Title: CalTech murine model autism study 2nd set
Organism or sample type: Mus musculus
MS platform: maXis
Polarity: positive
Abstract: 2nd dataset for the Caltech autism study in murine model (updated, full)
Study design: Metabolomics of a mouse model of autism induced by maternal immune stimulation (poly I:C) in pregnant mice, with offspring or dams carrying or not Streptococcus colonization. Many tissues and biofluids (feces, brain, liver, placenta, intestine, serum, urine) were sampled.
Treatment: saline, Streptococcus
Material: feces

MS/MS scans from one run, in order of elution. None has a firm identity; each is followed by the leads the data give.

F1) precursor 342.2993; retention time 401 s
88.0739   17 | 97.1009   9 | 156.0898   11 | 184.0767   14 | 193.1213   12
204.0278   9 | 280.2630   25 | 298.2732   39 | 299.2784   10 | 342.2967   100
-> Small ions: 97.1009 C7H13+. No formula scored well. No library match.

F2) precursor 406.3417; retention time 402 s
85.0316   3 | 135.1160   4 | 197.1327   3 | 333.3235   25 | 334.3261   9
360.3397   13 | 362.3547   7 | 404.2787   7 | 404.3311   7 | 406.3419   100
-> Ion formula C24H44N3O2+; adduct and structure open. This scan alone may not settle the call.

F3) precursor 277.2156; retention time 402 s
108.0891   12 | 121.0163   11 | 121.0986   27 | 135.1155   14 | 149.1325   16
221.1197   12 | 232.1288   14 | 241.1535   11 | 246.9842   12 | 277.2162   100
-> Best ion formula, uncertain: C18H29O2+.

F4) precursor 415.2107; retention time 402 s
119.0851   100 "C9H11+" | 120.0887   9 | 135.0815   10 | 145.1009   6 "C11H13+" | 231.1757   6
255.2113   6 | 256.2151   8 | 371.1752   6 | 413.3109   8 | 415.2094   17 "C24H31O6+ precursor"
-> Ion C24H31O6+, likely [M+H]+ of C24H30O6; structure open.

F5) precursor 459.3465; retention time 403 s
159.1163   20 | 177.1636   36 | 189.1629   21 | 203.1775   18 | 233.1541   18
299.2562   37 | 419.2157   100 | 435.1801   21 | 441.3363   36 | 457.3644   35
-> Best ion formula, uncertain: C29H47O4+.

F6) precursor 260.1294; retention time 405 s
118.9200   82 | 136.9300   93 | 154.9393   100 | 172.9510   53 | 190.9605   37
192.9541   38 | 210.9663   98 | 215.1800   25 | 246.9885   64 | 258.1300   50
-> Reads as inorganic or metal-containing ion. This scan alone may not settle the call.

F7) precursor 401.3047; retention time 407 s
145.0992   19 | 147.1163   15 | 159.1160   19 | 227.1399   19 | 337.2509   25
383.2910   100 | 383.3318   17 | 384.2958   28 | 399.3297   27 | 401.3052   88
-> Ion formula C26H41O3+; adduct and structure open.

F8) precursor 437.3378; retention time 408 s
149.1323   20 "C11H17+" | 189.1643   23 | 201.1637   18 "C15H21+" | 205.1941   20 "C15H25+" | 213.1647   18
264.2649   18 | 299.2587   51 | 383.2946   61 "C26H39O2+" | 401.3065   33 | 437.3416   100 "C30H45O2+ precursor"
-> Best ion formula, uncertain: C30H45O2+. This scan alone may not settle the call.

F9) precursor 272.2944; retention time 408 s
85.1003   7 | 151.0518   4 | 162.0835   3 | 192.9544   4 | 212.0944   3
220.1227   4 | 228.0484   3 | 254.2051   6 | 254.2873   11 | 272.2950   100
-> Best ion formula, uncertain: C17H38NO+.

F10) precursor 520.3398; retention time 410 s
124.9990   5 "C2H6O4P+" | 184.0725   100 "C5H15NO4P+" | 185.0746   6 | 337.2723   3 | 520.3397   48 "C26H51NO7P+ precursor"
-> Probably LPC 18:2, C26H50NO7P, as [M+H]+.

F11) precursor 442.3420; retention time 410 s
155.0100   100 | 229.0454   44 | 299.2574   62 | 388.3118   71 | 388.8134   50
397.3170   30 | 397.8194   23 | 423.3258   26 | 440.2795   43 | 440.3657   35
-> No formula scored well. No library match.

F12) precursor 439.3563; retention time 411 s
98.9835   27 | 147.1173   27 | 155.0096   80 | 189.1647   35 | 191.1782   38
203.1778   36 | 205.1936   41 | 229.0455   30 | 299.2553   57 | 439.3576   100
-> No formula scored well. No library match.

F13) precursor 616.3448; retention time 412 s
171.0051   8 "C3H8O6P+" | 206.9986   12 | 243.0238   11 | 268.0608   8 | 286.0684   68 "C8H17NO8P+"
287.0692   9 | 302.3087   6 | 313.2765   10 "C22H35N+•" | 598.3401   8 | 616.3447   100 "C27H55NO12P+ precursor"
-> Ion C27H55NO12P+, likely [M+H]+ of C27H54NO12P; structure open. This scan alone may not settle the call.
Candidates for C27H54NO12P [M+H]+, with the chance of each: 28% CCCCCCCCCCCCCCCC(=O)OCC(O)COP(=O)(O)OCCNCC1(O)OCC(O)C(O)C1O; 9% CCCCCCCCCCCCCCCC(=O)OC(CO)COP(=O)(O)OCCNCC1(O)OCC(O)C(O)C1O; 63% not listed

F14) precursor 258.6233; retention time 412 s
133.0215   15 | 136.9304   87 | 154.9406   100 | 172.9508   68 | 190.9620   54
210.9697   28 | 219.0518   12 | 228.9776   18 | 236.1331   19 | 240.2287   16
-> Reads as inorganic or metal-containing ion.

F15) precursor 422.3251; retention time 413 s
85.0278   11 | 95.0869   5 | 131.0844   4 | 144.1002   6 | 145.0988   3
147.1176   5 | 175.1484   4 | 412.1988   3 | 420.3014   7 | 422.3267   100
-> Best ion formula, uncertain: C25H44NO4+.

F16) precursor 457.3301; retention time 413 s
149.0958   25 "C10H13O+" | 187.1467   21 "C14H19+" | 189.1639   17 "C14H21+" | 313.2720   19 "C19H37O3+" | 314.2791   18
393.3143   17 "C28H41O+" | 411.3281   38 | 439.3186   36 "C29H43O3+" | 439.3531   17 | 457.3309   100 "C29H45O4+ precursor"
-> Ion C29H45O4+, likely [M+H]+ of C29H44O4; structure open.

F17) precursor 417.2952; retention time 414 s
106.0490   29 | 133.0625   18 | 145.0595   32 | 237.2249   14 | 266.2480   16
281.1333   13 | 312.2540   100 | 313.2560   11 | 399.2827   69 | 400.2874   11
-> Ion formula C21H41N2O6+; adduct and structure open. This scan alone may not settle the call.

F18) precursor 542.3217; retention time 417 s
86.0964   6 "C5H12N+" | 104.1063   37 "C5H14NO+" | 146.9817   8 "C2H5NaO4P+" | 337.2740   6 "C21H37O3+" | 483.2472   65 "C23H41NaO7P+"
484.2530   20 | 539.3141   23 | 539.8154   14 | 540.3151   5 | 542.3217   100 "C26H50NNaO7P+ precursor"
-> Ion C26H50NNaO7P+, likely [M+Na]+ of C26H50NO7P; structure open.

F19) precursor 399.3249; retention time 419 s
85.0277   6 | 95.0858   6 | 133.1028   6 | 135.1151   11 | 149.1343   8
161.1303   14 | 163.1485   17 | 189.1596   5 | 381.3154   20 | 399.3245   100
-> Ion formula C27H43O2+; adduct and structure open.

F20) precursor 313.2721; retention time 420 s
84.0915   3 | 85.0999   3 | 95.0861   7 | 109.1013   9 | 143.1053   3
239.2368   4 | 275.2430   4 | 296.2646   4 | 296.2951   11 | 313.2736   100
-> Best ion formula, uncertain: C19H37O3+. This scan alone may not settle the call.

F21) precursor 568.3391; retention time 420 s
104.1045   26 | 155.0102   6 "C3H8O5P+" | 184.0729   79 "C5H15NO4P+" | 185.0764   8 | 299.2600   5
313.2718   34 "C19H37O3+" | 558.2744   5 | 565.3887   8 | 566.3387   6 | 568.3403   100 "C30H51NO7P+ precursor"
-> Probably LPC 22:6, C30H50NO7P, as [M+H]+.

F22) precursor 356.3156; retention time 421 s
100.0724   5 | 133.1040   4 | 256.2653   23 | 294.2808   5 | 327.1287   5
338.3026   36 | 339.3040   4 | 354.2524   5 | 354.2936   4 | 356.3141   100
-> Ion formula C21H42NO3+; adduct and structure open.

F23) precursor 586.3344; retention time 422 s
122.0591   13 "C7H8NO+" | 158.0806   50 "C7H12NO3+" | 176.0906   28 "C7H14NO4+" | 313.2732   93 "C19H37O3+" | 314.2734   19
532.3016   50 "C26H47NO8P+" | 533.3052   14 | 550.3123   20 "C26H49NO9P+" | 568.3186   15 | 586.3349   100 "C26H53NO11P+ precursor"
-> Ion C26H53NO11P+, likely [M+H]+ of C26H52NO11P; structure open.

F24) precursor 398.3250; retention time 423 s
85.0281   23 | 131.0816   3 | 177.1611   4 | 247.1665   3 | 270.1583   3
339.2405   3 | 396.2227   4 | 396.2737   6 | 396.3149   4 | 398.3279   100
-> Small ions: 85.0281 C4H5O2+. No formula scored well. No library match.

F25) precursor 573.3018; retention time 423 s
155.0087   6 | 184.0737   4 | 313.2725   100 "C19H37O3+" | 314.2757   19 | 537.2887   5
555.2951   17 | 556.2925   4 | 570.3328   4 | 571.3557   4 | 573.3018   4 "C25H50O12P+ precursor"
-> A weak lead: LPI 16:0, C25H49O12P, [M+H]+. This scan alone may not settle the call.

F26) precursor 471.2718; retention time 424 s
104.1058   8 | 184.0776   5 | 191.1765   5 | 299.2567   100 "C18H35O3+" | 300.2628   15
427.3619   5 | 453.2628   9 | 455.3504   11 | 468.3423   13 | 469.3444   6
-> Probably LPG 15:0, C21H43O9P, as [M+H]+.

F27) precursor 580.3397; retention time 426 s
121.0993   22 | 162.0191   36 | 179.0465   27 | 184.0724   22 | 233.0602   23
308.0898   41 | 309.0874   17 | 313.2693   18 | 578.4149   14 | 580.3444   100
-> No formula scored well. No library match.

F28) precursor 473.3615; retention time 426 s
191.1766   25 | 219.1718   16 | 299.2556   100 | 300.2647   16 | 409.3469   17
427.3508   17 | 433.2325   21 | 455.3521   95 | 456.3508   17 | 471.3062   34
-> Ion C30H49O4+, likely [M+H]+ of C30H48O4; structure open.

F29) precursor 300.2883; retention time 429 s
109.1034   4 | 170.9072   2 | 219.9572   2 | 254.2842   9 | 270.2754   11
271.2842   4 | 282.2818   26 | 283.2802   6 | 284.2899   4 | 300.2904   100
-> Ion C18H38NO2+, likely [M+H]+ of C18H37NO2; structure open.

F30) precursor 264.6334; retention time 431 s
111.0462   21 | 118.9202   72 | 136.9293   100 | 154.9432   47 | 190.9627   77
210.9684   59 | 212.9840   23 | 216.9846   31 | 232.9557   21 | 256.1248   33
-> Reads as inorganic or metal-containing ion.

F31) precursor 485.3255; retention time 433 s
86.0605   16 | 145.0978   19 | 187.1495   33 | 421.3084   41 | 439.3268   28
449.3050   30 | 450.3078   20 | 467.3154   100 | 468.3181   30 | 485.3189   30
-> Ion formula C30H45O5+; adduct and structure open.

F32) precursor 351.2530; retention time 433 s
123.0437   70 "C7H7O2+" | 124.0462   11 | 137.0581   8 | 163.0768   7 | 305.2403   9
333.1623   7 | 333.2404   100 "C21H33O3+" | 334.2440   28 | 349.3242   7 | 351.2535   39 "C21H35O4+ precursor"
-> Ion C21H35O4+, likely [M+H]+ of C21H34O4; structure open.

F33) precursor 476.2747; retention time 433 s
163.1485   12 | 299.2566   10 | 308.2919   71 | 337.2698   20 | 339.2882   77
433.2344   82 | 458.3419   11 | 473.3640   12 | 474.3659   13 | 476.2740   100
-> Ion formula C21H44NNaO7P+; adduct and structure open. This scan alone may not settle the call.

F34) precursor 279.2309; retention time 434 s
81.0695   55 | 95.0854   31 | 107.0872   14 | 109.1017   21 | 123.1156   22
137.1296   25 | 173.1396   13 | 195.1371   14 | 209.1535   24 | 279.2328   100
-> Small ions: 123.1156 C9H15+, 95.0854 C7H11+, 81.0695 C6H9+. No formula scored well. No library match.
